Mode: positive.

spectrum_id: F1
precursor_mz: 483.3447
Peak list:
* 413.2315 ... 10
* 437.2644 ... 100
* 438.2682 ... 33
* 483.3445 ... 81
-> Tentative composition C29H48NaO4+. Another ion of the same compound would help confirm this. Some main peaks are unassigned, so the spectrum may be mixed. It comes off at 6.0 min.

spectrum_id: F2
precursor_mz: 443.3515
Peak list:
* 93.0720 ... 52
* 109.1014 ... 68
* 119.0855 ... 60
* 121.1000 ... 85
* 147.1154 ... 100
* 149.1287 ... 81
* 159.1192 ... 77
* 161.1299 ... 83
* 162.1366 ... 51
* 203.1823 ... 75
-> Composition C29H47O3+; not identified further. Some main peaks are unassigned, so the spectrum may be mixed. It comes off at 6.6 min.

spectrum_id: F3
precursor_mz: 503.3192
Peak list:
* 445.3138 ... 12 C24H45O7+ (H3NaO2 lost)
* 446.3130 ... 4
* 501.2965 ... 2
* 503.3176 ... 100 C24H48NaO9+ precursor
-> Tentative composition C24H48NaO9+. It comes off at 6.6 min.
Chance of each structure for C24H48O9 [M+Na]+: 0.43 CCCCCCCCCCOCCOCCOCCOCCOCCOCCOCC(=O)O | 0.57 something else

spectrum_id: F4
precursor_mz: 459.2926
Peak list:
* 119.0841 ... 4 C9H11+
* 149.0958 ... 4 C10H13O+
* 173.1299 ... 4
* 401.2848 ... 14
* 459.2928 ... 100 C22H44NaO8+ precursor
-> Tentative composition C22H44NaO8+. A better scan would help confirm this. It comes off at 6.7 min.

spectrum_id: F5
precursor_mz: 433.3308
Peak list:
* 95.0866 ... 5
* 109.0996 ... 7 C8H13+
* 119.0854 ... 5 C9H11+
* 135.1159 ... 6 C10H15+
* 147.1186 ... 20
* 161.1311 ... 18 C12H17+
* 173.1299 ... 6
* 255.2086 ... 100 C19H27+
* 256.2125 ... 31
* 273.2208 ... 88 C19H29O+
* 274.2247 ... 16
* 357.2831 ... 6
* 415.3184 ... 17 C27H43O3+ (H2O lost)
* 416.3269 ... 9
-> [M+H]+ of C27H44O4; a weak lead is Barbourgenin, CC1C2C(CC3C4CCC5CC(O)CCC5(C)C4CCC32C)OC12CCC(CO)CO2 or something close to it. It comes off at 7.1 min.

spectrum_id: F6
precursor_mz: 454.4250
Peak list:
* 85.1005 ... 7 C6H13+
* 94.0733 ... 6
* 121.1018 ... 7
* 138.1260 ... 43 C9H16N+
* 166.1205 ... 70 C10H16NO+
* 167.1238 ... 5
* 184.1316 ... 35 C10H18NO2+
* 185.1359 ... 9
* 268.2964 ... 9 C18H38N+
* 269.3028 ... 5
* 270.3148 ... 100 C18H40N+
* 271.3193 ... 11
* 408.4229 ... 27
* 409.4220 ... 5
* 436.4177 ... 20
* 437.4211 ... 8
-> [M+H]+ of C28H55NO3; a weak lead is 10-(octadecylamino)-10-oxodecanoic acid, CCCCCCCCCCCCCCCCCCNC(=O)CCCCCCCCC(=O)O or something close to it. Class: Fatty Acyls. It comes off at 9.2 min.
Chance of each structure for C28H55NO3 [M+H]+: 0.69 10-(octadecylamino)-10-oxodecanoic acid, CCCCCCCCCCCCCCCCCCNC(=O)CCCCCCCCC(=O)O | 0.31 something else

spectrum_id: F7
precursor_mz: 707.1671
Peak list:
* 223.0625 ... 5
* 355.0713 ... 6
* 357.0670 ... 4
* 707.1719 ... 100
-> Likely siloxane background ion. A better scan would help confirm this. It comes off at 9.6 min.

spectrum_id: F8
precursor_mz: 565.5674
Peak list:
* 80.9477 ... 1
* 281.2943 ... 19 C18H37N2+
* 282.2784 ... 97 C18H36NO+
* 283.2808 ... 18
* 284.2771 ... 1
* 299.3036 ... 23 C18H39N2O+
* 300.3094 ... 4
* 309.3268 ... 16
* 310.2523 ... 2
* 310.3097 ... 100 C20H40NO+
* 311.3117 ... 21
* 312.3159 ... 3
* 327.3357 ... 18 C20H43N2O+
* 328.3373 ... 5
* 565.5671 ... 8 C36H73N2O2+ precursor
-> [M+H]+ of C36H72N2O2; probably N-[2-(hexadecanoylamino)ethyl]octadecanamide, CCCCCCCCCCCCCCCCCC(=O)NCCNC(=O)CCCCCCCCCCCCCCC or a near isomer. Class: Fatty Acyls. It comes off at 9.6 min.
Chance of each structure for C36H72N2O2 [M+H]+: 0.73 N-[2-(hexadecanoylamino)ethyl]octadecanamide, CCCCCCCCCCCCCCCCCC(=O)NCCNC(=O)CCCCCCCCCCCCCCC | 0.27 something else

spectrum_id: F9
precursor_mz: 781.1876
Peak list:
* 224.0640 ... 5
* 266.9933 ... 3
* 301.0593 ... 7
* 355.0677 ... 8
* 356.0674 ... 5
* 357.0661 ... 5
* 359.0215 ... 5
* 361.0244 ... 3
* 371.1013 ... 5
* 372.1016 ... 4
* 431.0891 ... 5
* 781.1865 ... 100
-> Likely siloxane background ion. A better scan would help confirm this. It comes off at 10.0 min.

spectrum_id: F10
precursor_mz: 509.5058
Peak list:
* 115.9644 ... 2
* 117.9590 ... 4
* 225.2381 ... 3
* 226.2151 ... 15 C14H28NO+
* 227.2226 ... 3
* 243.2414 ... 5 C14H31N2O+
* 253.2623 ... 13 C16H33N2+
* 254.2466 ... 100 C16H32NO+
* 255.2485 ... 16
* 271.2725 ... 13 C16H35N2O+
* 272.2783 ... 2
* 281.2929 ... 15 C18H37N2+
* 282.2787 ... 95 C18H36NO+
* 283.2803 ... 19
* 299.3052 ... 20 C18H39N2O+
* 300.3047 ... 4
* 309.3210 ... 4
* 310.3087 ... 17 C20H40NO+
* 311.3081 ... 6
* 318.7935 ... 2
* 507.3358 ... 4
* 509.5022 ... 5 C32H65N2O2+ precursor
-> [M+H]+ of C32H64N2O2; a weak lead is N-[2-(tetradecanoylamino)ethyl]hexadecanamide, CCCCCCCCCCCCCCCC(=O)NCCNC(=O)CCCCCCCCCCCCC or something close to it. Class: Fatty Acyls. It comes off at 10.6 min.
Chance of each structure for C32H64N2O2 [M+H]+: 0.50 N-[2-(tetradecanoylamino)ethyl]hexadecanamide, CCCCCCCCCCCCCCCC(=O)NCCNC(=O)CCCCCCCCCCCCC | 0.50 something else

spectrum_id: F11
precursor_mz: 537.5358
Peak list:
* 281.2940 ... 17 C18H37N2+
* 282.2783 ... 100 C18H36NO+
* 283.2809 ... 19
* 284.2878 ... 1
* 299.3039 ... 19 C18H39N2O+
* 300.3076 ... 3
* 310.3083 ... 1
* 537.5324 ... 2 C34H69N2O2+ precursor
-> [M+H]+ of C34H68N2O2; a weak lead is N-[2-(hexadecanoylamino)ethyl]hexadecanamide, CCCCCCCCCCCCCCCC(=O)NCCNC(=O)CCCCCCCCCCCCCCC or something close to it. Class: Fatty Acyls. It comes off at 11.4 min.
Chance of each structure for C34H68N2O2 [M+H]+: 0.68 N-[2-(hexadecanoylamino)ethyl]hexadecanamide, CCCCCCCCCCCCCCCC(=O)NCCNC(=O)CCCCCCCCCCCCCCC | 0.32 something else

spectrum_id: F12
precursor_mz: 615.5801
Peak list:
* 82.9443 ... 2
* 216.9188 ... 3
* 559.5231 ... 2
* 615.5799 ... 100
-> Likely inorganic or metal-containing ion. A better scan would help confirm this. It comes off at 11.7 min.

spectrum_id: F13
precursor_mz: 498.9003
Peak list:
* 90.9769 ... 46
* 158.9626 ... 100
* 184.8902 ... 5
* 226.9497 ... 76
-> Likely salt cluster ion: C7H3O10F6Na6+. It comes off at 12.1 min.

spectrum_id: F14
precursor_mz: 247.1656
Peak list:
* 83.0585 ... 3
* 107.0600 ... 7 C6H7N2+
* 124.0860 ... 100 C6H10N3+
* 125.0879 ... 9
* 148.0858 ... 30 C8H10N3+ (C4H9N3 lost)
* 149.0887 ... 2
* 165.1119 ... 12 C8H13N4+ (C4H6N2 lost)
* 189.1124 ... 5 C10H13N4+ (C2H6N2 lost)
-> Tentative composition C12H19N6+. It comes off at 12.2 min.

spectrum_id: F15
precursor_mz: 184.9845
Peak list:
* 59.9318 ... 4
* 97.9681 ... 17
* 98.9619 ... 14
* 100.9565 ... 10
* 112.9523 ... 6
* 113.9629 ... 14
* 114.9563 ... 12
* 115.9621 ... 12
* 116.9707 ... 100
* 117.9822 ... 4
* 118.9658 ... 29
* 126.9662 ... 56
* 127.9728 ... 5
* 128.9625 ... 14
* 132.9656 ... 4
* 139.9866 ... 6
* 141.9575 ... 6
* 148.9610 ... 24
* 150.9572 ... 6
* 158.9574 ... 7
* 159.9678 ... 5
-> Likely inorganic or metal-containing ion. It comes off at 12.2 min.

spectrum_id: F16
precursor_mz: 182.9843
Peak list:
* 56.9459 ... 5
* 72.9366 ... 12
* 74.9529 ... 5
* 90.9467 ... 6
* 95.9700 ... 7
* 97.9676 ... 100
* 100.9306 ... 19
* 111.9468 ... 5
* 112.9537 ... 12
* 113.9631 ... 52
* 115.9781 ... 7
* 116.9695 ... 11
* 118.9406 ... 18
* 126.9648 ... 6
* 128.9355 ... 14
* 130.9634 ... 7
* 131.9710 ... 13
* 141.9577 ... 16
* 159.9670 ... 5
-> Likely inorganic or metal-containing ion. It comes off at 12.4 min.

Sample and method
Species: Mus musculus
Instrument: maXis
Latitude and longitude as deposited: 34.15 N, 118.14 W
Method: C18 UHPLC maXis positive
Extract: 50% methanol
Material: fecal pellet
Time: post-injection day 1
Treatment: control (no stimulation)
Genotype: ChAT-Cre
Title: Caltech - Metabolomics Mouse Gut Samples
Accession: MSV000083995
